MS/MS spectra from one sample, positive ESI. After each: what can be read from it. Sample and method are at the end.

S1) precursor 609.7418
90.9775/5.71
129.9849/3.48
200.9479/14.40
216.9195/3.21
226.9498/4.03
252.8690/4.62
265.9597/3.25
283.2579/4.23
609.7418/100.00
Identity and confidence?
Likely inorganic or metal-containing ion. Confidence 0.80. It comes off at 624 s.

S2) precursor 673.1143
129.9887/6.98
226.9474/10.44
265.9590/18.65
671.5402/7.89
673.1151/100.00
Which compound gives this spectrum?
Likely inorganic or metal-containing ion. Confidence 0.65. It comes off at 627 s.

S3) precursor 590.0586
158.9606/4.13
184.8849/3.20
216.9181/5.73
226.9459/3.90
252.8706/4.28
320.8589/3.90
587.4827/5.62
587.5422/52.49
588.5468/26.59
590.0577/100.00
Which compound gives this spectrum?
Likely inorganic or metal-containing ion. Confidence 0.80. It comes off at 613 s.

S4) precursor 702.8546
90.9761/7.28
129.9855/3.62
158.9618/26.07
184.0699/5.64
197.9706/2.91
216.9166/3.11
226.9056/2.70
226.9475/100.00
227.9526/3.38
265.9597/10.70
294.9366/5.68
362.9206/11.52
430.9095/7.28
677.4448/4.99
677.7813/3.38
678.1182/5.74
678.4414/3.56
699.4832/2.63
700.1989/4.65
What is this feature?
Probably not a sample metabolite as such: salt cluster ion, C7H14O21P2Na9+. Confidence 0.82. It comes off at 643 s.

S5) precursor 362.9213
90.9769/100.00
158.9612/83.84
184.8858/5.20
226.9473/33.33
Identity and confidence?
Likely inorganic or metal-containing ion. Confidence 0.80. It comes off at 639 s.

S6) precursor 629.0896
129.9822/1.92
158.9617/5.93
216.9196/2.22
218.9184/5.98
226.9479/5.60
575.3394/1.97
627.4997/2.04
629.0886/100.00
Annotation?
Likely inorganic or metal-containing ion. Confidence 0.80. It comes off at 639 s.

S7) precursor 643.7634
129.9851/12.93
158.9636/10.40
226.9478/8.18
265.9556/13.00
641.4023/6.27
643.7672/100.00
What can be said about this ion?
Likely inorganic or metal-containing ion. Confidence 0.65. It comes off at 637 s.

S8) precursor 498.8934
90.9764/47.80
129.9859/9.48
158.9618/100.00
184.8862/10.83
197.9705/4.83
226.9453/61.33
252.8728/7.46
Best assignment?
Likely inorganic or metal-containing ion. Confidence 0.80. It comes off at 625 s.

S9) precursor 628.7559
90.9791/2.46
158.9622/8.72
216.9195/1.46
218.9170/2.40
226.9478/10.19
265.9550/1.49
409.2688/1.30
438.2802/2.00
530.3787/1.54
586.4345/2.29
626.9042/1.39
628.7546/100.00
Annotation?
Likely inorganic or metal-containing ion. Confidence 0.80. It comes off at 642 s.

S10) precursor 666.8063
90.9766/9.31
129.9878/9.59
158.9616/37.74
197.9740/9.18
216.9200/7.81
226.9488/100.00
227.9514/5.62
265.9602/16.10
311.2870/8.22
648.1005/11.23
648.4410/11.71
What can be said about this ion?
Likely inorganic or metal-containing ion. Confidence 0.80. It comes off at 667 s.

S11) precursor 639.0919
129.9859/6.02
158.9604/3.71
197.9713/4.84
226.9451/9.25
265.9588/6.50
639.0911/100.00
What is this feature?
Likely inorganic or metal-containing ion. Confidence 0.65. It comes off at 617 s.

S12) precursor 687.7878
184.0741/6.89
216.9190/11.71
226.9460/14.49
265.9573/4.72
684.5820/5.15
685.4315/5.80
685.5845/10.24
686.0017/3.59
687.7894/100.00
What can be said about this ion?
Likely inorganic or metal-containing ion. Confidence 0.80. It comes off at 624 s.

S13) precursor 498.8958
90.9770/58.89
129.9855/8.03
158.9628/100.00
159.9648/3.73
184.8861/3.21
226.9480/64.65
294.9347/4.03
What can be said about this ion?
Likely inorganic or metal-containing ion. Confidence 0.80. It comes off at 657 s.

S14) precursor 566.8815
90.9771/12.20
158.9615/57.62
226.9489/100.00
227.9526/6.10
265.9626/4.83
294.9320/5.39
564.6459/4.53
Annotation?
Likely inorganic or metal-containing ion. Confidence 0.80. It comes off at 636 s.

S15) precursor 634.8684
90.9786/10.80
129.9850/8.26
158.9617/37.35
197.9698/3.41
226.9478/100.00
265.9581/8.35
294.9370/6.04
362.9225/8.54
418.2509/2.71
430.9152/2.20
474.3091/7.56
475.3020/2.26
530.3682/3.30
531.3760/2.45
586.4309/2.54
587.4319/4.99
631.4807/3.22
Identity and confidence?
Likely inorganic or metal-containing ion. Confidence 0.80. It comes off at 644 s.

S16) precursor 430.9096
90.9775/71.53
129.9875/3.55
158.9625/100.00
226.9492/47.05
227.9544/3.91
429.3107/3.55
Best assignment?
Likely inorganic or metal-containing ion. Confidence 0.80. It comes off at 665 s.

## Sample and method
Source: Mus musculus
Instrument: impact
Study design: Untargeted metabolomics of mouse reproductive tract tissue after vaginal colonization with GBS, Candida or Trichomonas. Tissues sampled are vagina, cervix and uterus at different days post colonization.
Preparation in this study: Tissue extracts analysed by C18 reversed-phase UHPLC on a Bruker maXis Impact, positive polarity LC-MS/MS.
Method: C18 RP-UHPLC positive maXis Impact
Material: uterus
Treatment: Candida colonization
Keywords: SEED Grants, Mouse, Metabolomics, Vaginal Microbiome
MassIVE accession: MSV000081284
